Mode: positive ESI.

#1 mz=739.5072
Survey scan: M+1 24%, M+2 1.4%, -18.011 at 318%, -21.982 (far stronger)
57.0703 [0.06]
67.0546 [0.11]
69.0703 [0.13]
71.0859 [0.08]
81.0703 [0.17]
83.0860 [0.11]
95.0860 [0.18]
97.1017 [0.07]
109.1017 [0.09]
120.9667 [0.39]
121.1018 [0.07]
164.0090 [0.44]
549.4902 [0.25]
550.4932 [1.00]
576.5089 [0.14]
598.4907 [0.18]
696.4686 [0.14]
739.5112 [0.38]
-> Composition C39H74NNaO8P+; not identified further. The selected precursor is its M+1 isotope peak. Eluted at 11.8 min. Collision energy 35.

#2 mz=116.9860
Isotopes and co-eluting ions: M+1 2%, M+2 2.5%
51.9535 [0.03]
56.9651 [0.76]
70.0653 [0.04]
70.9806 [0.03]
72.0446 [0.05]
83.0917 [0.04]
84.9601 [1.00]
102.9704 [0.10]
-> Likely inorganic or metal-containing ion. Confidence 0.80. Eluted at 11.8 min. Collision energy 35.

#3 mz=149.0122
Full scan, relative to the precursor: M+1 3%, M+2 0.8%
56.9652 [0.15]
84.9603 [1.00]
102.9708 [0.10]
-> Reads as calcium adduct ion (CaC3H9O4+). Confidence 0.96. Eluted at 11.8 min. Collision energy 35.

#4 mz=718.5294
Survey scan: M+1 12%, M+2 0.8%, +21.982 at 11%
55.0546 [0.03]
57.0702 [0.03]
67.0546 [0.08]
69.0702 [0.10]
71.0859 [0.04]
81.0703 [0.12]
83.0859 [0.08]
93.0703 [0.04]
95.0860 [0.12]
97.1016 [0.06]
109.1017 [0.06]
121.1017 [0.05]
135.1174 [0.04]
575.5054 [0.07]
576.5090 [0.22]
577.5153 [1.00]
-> Ion formula probably C39H75NO8P+. The selected precursor is its M+2 isotope peak. Confidence 0.58. Eluted at 11.8 min. Collision energy 35.

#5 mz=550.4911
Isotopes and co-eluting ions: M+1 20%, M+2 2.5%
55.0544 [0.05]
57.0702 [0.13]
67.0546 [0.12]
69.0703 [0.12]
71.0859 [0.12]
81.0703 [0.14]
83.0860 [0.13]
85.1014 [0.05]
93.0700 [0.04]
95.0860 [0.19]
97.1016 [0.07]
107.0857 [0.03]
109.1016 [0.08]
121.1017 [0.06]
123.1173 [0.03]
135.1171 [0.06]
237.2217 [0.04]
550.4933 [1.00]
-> Ion formula probably C35H65O4+. Eluted at 11.9 min. Collision energy 35.

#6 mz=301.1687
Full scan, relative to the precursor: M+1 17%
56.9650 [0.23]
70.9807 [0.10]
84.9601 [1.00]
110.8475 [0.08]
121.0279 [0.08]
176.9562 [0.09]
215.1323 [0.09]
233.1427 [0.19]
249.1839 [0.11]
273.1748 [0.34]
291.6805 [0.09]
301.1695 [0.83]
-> Reads as calcium adduct ion (CaC14H29O4+). Confidence 0.53. Eluted at 11.9 min. Collision energy 35.

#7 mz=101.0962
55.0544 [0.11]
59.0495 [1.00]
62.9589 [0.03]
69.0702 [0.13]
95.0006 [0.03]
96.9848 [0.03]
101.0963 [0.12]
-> Likely formula C6H12O ([M+H]+, ion C6H13O+). Class: Organooxygen compounds. Confidence 0.85. The spectrum may be mixed. Eluted at 11.9 min. Collision energy 35.
Chance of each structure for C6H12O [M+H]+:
- Methyl isobutyl ketone, CC(=O)CC(C)C 0.30
- 1-methoxypent-1-ene, CCCC=COC 0.21
- 1-methoxy-3-methylbut-1-ene, COC=CC(C)C 0.07
- other 0.42
Fragment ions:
- 101.0963 = precursor
- 69.0702 = C5H9+ (loss of CH4O)
- 59.0495 = C3H7O+ (loss of C3H6)
- 55.0544 = C4H7+ (loss of C2H6O)

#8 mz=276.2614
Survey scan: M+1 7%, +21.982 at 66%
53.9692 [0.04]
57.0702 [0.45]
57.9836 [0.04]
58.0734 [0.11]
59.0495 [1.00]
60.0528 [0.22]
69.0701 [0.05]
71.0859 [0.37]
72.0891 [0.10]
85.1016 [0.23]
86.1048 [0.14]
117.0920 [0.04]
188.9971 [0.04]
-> Likely formula C16H34O3 ([M+H]+, ion C16H35O3+). The selected precursor is its M+1 isotope peak. Confidence 0.92. Eluted at 11.9 min. Collision energy 35.

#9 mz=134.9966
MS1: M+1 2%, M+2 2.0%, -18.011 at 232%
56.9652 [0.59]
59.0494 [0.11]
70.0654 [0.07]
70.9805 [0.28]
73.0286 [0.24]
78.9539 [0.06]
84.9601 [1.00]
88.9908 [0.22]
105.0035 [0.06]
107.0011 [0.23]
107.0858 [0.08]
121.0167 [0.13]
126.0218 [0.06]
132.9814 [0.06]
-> Likely metal adduct ion. Confidence 0.85. Eluted at 11.9 min. Collision energy 35.

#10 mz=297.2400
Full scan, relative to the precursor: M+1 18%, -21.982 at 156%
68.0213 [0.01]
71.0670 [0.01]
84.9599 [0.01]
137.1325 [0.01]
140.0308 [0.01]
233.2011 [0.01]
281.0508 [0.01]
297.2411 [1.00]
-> Composition C16H34NaO3+; not identified further. This ion alone may not settle the call. Eluted at 11.9 min. Collision energy 35.

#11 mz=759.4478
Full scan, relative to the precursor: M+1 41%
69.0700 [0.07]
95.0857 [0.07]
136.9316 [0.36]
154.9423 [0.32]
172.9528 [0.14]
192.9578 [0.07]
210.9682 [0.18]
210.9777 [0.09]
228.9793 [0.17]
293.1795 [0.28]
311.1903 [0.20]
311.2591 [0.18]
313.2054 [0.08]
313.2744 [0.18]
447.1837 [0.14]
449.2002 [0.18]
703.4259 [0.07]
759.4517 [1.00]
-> Low-mass fragments fit 95.0857 C7H11+, 69.0700 C5H9+. Eluted at 11.9 min. Collision energy 35.

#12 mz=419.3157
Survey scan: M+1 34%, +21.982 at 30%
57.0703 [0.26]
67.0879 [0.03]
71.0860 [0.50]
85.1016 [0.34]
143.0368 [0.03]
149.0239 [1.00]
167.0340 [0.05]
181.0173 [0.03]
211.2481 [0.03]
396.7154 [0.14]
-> Tentative formulas, best first: C26H43O4+, score 0.84. If right, neutral C26H42O4, [M+H]+. Under C26H43O4+: main product ions: 167.0340 C8H7O4+, 149.0239 C8H5O3+, 85.1016 C6H13+, 71.0860 C5H11+, 57.0703 C4H9+. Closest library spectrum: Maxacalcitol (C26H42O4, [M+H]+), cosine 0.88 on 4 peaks; too weak to name it. Eluted at 11.9 min. Collision energy 35.

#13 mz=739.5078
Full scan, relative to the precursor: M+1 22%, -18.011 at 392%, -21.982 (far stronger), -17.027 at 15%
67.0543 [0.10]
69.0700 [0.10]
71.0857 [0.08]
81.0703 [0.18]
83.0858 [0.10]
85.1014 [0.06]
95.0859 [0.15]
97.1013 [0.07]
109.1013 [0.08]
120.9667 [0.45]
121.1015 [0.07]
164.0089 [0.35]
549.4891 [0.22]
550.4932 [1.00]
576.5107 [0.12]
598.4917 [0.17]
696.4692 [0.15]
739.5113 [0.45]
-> Ion formula probably C39H74NNaO8P+. The selected precursor is its M+1 isotope peak. Eluted at 11.9 min. Collision energy 35.

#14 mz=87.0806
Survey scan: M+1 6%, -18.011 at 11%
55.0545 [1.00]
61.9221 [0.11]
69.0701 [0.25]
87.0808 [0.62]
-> Likely formula C5H10O ([M+H]+, ion C5H11O+). Confidence 0.77. Eluted at 11.9 min. Collision energy 35.
Chance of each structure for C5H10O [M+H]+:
- 3-Pentanone, CCC(=O)CC 0.30
- Isovaleraldehyde, CC(C)CC=O 0.20
- 2-methylbutanal, CCC(C)C=O 0.10
- other 0.40
Fragment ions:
- 87.0808 = precursor
- 69.0701 = C5H9+ (loss of H2O)
- 55.0545 = C4H7+ (loss of CH4O)

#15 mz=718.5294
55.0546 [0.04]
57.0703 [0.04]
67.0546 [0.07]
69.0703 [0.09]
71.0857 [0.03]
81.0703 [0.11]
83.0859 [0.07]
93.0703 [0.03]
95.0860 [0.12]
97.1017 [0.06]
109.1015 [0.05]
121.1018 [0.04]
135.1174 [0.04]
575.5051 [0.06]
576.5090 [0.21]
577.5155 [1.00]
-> Low-mass fragments fit 109.1015 C8H13+, 97.1017 C7H13+, 95.0860 C7H11+, 83.0859 C6H11+, 81.0703 C6H9+, 69.0703 C5H9+, 67.0546 C5H7+. Eluted at 11.9 min. Collision energy 35.

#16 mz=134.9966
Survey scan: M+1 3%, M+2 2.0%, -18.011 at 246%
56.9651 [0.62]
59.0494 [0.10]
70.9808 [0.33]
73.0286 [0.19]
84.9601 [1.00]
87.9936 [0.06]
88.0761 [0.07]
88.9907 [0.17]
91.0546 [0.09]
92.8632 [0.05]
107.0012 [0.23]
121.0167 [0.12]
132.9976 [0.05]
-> Likely metal adduct ion. Confidence 0.85. Eluted at 12.0 min. Collision energy 35.

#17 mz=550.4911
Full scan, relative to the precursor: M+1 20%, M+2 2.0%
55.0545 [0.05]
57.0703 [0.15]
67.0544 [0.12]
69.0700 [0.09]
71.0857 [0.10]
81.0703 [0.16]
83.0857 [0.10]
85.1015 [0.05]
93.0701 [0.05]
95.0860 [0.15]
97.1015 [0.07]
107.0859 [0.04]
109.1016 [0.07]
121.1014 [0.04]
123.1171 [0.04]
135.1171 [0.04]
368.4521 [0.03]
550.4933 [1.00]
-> Ion formula probably C35H65O4+. Eluted at 12.0 min. Collision energy 35.

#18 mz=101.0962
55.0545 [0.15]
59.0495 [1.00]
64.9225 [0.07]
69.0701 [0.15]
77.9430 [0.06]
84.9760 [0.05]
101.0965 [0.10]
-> Likely formula C6H12O ([M+H]+, ion C6H13O+). Class: Organooxygen compounds. Confidence 0.85. The spectrum may be mixed. Eluted at 12.0 min. Collision energy 35.
Chance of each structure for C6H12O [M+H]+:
- Methyl isobutyl ketone, CC(=O)CC(C)C 0.30
- 1-methoxypent-1-ene, CCCC=COC 0.21
- 1-methoxy-3-methylbut-1-ene, COC=CC(C)C 0.07
- other 0.42
Fragment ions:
- 101.0965 = precursor
- 69.0701 = C5H9+ (loss of CH4O)
- 59.0495 = C3H7O+ (loss of C3H6)
- 55.0545 = C4H7+ (loss of C2H6O)

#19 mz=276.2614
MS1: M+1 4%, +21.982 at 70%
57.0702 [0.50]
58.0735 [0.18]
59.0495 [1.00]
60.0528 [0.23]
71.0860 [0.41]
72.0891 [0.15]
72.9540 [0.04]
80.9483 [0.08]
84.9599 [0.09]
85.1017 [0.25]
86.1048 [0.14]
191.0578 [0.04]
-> Likely formula C16H34O3 ([M+H]+, ion C16H35O3+). The selected precursor is its M+1 isotope peak. Confidence 0.92. Eluted at 12.0 min. Collision energy 35.

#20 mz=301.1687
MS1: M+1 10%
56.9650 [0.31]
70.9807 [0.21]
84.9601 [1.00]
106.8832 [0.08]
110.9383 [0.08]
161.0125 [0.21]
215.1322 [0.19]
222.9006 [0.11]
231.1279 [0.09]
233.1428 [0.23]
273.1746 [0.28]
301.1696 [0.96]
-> Reads as calcium adduct ion (CaC14H29O4+). Confidence 0.53. Eluted at 12.0 min. Collision energy 35.

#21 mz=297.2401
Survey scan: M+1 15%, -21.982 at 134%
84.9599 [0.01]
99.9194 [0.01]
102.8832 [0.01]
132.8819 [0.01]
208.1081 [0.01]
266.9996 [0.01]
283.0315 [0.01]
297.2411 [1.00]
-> Likely siloxane background ion. A better scan would help confirm this. Confidence 0.93. Eluted at 12.0 min. Collision energy 35.

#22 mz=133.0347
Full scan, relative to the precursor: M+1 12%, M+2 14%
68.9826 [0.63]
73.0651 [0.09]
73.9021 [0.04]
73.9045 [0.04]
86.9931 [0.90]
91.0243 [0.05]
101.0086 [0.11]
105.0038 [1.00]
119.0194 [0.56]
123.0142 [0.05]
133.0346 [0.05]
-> Reads as magnesium adduct ion (MgC3H9O4+). Confidence 0.97. Eluted at 12.0 min. Collision energy 35.

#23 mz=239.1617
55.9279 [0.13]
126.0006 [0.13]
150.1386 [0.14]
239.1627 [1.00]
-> Ion formula probably C12H24NaO3+. The spectrum may be mixed. Eluted at 12.0 min. Collision energy 35.

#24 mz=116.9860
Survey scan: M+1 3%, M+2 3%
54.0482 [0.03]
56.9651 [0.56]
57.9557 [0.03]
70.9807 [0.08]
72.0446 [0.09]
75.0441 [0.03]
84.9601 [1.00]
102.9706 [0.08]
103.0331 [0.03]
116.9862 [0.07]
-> Likely inorganic or metal-containing ion. Confidence 0.80. Eluted at 12.0 min. Collision energy 35.

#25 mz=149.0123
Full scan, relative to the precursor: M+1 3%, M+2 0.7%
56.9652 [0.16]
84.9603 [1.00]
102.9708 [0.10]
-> Reads as calcium adduct ion (CaC3H9O4+). Confidence 0.96. Eluted at 12.0 min. Collision energy 35.

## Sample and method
Organism: Vibrio cholerae
Instrument: Thermo Fusion Orbitrap
Method: rp pos
Strain: N16961 background
Material: bacterial cells
Sample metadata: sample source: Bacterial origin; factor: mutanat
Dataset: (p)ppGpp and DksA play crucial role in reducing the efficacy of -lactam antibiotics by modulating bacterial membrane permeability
